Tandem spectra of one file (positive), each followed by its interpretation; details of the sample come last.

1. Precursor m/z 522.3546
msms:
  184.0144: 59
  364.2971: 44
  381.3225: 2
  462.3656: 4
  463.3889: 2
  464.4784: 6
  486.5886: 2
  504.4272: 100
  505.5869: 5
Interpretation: Best ion formula, uncertain: C26H53NO7P+. RT 1351 s.

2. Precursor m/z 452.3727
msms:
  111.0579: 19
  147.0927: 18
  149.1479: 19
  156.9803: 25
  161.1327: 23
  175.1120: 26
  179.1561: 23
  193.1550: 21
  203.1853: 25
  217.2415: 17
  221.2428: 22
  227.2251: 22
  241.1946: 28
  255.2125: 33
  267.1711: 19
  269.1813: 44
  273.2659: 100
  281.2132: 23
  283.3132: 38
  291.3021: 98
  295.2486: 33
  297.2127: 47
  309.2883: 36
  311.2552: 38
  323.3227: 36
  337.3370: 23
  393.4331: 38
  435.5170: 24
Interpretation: Best ion formula, uncertain: C27H50NO4+. RT 1354 s.

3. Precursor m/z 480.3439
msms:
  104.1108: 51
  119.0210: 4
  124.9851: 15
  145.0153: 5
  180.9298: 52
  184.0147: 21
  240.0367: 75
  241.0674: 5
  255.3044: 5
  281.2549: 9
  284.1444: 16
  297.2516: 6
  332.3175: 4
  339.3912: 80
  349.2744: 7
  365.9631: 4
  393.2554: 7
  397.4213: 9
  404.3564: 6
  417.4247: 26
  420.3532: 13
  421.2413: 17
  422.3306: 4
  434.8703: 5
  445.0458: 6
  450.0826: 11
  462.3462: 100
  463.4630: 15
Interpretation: Best ion formula, uncertain: C24H51NO6P+. Some main peaks are unassigned, so the spectrum may be mixed. RT 1357 s.

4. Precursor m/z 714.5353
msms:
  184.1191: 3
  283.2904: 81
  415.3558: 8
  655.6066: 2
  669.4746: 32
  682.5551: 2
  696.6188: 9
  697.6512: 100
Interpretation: Composition C36H76NO12+; not identified further. This scan alone may not settle the call. Some main peaks are unassigned, so the spectrum may be mixed. RT 1401 s.

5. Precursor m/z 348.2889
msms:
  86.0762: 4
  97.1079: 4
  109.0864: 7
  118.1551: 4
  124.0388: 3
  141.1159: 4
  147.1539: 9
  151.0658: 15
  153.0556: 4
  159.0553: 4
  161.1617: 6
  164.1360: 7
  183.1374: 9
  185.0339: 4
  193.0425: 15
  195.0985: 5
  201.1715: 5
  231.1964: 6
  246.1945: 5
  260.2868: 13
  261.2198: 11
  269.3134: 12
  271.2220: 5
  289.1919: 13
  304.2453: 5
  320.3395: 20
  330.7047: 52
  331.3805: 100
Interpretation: Best ion formula, uncertain: C22H38NO2+. Some main peaks are unassigned, so the spectrum may be mixed. RT 1417 s.

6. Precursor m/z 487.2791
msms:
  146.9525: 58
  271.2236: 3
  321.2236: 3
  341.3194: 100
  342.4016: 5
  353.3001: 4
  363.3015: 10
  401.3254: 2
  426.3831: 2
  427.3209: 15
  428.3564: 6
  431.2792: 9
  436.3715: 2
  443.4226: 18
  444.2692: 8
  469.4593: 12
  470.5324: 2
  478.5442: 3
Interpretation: Best ion formula, uncertain: C23H45NaO7P+. This scan alone may not settle the call. RT 1439 s.

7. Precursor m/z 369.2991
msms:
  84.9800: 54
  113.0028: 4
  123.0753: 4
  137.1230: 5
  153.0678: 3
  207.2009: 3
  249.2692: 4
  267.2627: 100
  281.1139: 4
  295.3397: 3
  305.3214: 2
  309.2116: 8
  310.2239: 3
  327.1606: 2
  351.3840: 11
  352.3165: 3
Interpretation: Best ion formula, uncertain: C22H41O4+. Some main peaks are unassigned, so the spectrum may be mixed. RT 1479 s.

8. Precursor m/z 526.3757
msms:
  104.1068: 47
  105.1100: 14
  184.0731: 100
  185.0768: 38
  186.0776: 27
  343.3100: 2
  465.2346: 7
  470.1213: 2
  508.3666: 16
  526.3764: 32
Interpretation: Best ion formula, uncertain: C26H55NO7P+. What was isolated is the M+2 isotope of that ion. Estimated probability 0.86. RT 1484 s.

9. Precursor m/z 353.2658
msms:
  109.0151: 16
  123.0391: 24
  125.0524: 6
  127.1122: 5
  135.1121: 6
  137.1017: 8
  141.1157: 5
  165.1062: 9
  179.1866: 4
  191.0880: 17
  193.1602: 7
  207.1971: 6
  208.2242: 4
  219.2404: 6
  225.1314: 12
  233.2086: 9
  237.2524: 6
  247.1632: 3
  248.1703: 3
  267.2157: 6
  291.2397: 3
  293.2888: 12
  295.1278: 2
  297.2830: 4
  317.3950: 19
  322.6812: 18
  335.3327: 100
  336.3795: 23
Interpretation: Fragments with one fitting formula: 135.1121 C5H15N2O2+, 127.1122 C8H15O+. No formula scored well. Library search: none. RT 1493 s.

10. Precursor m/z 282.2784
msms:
  95.0853: 7  # C7H11+
  97.1010: 12  # C7H13+
  100.0756: 5  # C5H10NO+
  109.1010: 6  # C8H13+
  111.0804: 4  # C7H11O+
  111.1168: 9  # C8H15+
  114.0913: 10  # C6H12NO+
  121.1012: 6  # C9H13+
  123.1166: 4  # C9H15+
  125.0962: 4  # C8H13O+
  125.1325: 3  # C9H17+
  128.1070: 7  # C7H14NO+
  135.1170: 10  # C10H15+
  137.1324: 3  # C10H17+
  139.1118: 3  # C9H15O+
  142.1228: 6  # C8H16NO+
  149.1325: 9  # C11H17+
  153.1274: 3  # C10H17O+
  156.1383: 4  # C9H18NO+
  163.1483: 6
  170.1539: 4  # C10H20NO+
  177.1640: 5
  191.1795: 4
  212.2008: 3  # C13H26NO+
  226.2166: 3  # C14H28NO+
  247.2422: 31  # C18H31+
  265.2526: 29  # C18H33O+
  282.2793: 100  # C18H36NO+ (precursor)
Interpretation: A weak lead: FA 18:1 amide, C18H35NO, [M+H]+. Estimated probability 0.61. RT 1517 s.

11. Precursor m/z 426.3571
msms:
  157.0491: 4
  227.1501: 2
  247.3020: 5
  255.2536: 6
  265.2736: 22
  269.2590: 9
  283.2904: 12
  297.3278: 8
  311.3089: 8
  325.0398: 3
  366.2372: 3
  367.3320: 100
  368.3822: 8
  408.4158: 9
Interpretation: Best ion formula, uncertain: C25H48NO4+. This scan alone may not settle the call. Some main peaks are unassigned, so the spectrum may be mixed. RT 1520 s.

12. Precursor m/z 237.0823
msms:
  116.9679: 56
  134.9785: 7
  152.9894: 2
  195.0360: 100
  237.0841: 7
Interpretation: Likely calcium adduct ion: CaC8H21O3S+. Estimated probability 0.93. RT 1520 s.

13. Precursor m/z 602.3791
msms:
  211.1741: 9
  392.3889: 100  # C26H50NO+
  461.4384: 19
  559.4887: 3
  584.4832: 16
Interpretation: Likely the lipid PE 26:3 (C31H56NO8P, [M+H]+). This scan alone may not settle the call. Estimated probability 0.82. RT 1522 s.

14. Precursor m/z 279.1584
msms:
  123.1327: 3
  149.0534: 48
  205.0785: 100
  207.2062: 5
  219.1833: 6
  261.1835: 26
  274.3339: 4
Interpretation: Composition C16H23O4+; not identified further. This scan alone may not settle the call. Some main peaks are unassigned, so the spectrum may be mixed. RT 1524 s.

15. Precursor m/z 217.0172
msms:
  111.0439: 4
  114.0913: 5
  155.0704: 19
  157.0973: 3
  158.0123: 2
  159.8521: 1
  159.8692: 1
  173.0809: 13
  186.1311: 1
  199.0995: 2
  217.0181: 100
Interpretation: No formula scored well. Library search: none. RT 1524 s.

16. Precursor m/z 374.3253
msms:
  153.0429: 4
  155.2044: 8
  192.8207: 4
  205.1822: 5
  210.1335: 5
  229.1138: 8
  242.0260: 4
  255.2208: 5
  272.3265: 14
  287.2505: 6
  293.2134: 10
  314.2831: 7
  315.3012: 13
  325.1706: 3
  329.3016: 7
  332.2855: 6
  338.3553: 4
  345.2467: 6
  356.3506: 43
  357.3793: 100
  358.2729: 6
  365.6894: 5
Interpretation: Composition C21H44NO4+; not identified further. This scan alone may not settle the call. Some main peaks are unassigned, so the spectrum may be mixed. RT 1529 s.

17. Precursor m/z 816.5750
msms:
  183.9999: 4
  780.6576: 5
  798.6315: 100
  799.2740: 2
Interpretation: Composition C44H83NO10P+; not identified further. This scan alone may not settle the call. RT 1538 s.

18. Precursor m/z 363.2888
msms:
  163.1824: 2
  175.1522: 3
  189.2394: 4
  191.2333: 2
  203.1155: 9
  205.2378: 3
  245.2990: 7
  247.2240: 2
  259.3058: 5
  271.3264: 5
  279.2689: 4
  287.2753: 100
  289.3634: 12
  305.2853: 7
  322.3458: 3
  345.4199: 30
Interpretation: Composition C23H39O3+; not identified further. This scan alone may not settle the call. RT 1539 s.

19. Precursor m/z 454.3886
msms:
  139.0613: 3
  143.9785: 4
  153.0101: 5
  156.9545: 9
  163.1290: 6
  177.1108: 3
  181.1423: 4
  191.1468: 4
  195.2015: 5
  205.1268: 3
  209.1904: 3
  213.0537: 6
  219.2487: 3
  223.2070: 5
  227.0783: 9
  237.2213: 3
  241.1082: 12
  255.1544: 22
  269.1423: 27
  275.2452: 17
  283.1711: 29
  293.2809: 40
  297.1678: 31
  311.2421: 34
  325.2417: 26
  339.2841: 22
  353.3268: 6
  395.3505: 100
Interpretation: Best ion formula, uncertain: C27H52NO4+. This scan alone may not settle the call. Some main peaks are unassigned, so the spectrum may be mixed. RT 1553 s.

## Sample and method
Sample origin: Papio anubis
Instrument: LTQ Orbitrap Velos (Thermo Scientific)
This injection: material: fetal cardiac tissue
Project: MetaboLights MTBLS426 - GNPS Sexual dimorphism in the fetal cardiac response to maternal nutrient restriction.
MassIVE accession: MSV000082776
